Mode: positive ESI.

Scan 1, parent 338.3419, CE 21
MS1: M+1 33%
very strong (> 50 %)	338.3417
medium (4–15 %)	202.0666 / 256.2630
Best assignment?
Tentative composition C22H44NO+. This scan alone may not settle the call. Eluted at 4.4 min.
Peak formulas, by exact mass: 256.2630 C16H34NO+ (C6H10 lost); 338.3417 precursor
Structure candidates for C22H43NO [M+H]+, most likely first: 11% N-cyclohexylhexadecanamide, CCCCCCCCCCCCCCCC(=O)NC1CCCCC1; 89% not listed

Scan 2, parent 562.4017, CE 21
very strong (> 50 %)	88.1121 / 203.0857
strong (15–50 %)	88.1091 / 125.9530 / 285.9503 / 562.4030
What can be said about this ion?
Ranked ion formulas (unconfirmed): C33H57NO4P+ (61% of fragment height). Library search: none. Eluted at 4.4 min.

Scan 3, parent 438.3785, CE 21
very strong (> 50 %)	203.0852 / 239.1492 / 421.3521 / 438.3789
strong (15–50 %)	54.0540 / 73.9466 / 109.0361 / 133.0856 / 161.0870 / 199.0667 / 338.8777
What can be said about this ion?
Tentative composition C23H52NO6+. This scan alone may not settle the call. Eluted at 4.4 min.

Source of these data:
Organism: Homo sapiens; human cytomegalovirus
Acquired on: Thermo Orbitrap Exploris 240
Sample metadata: material: cultured primary fibroblast cells; method: positive mode, reversed phase C18; time: 72 hours post infection; treatment: HCMV infection with vehicle (water); strain: primary human foreskin fibroblasts (HFF); dna synthesis inhibtor: H20 Time
Title: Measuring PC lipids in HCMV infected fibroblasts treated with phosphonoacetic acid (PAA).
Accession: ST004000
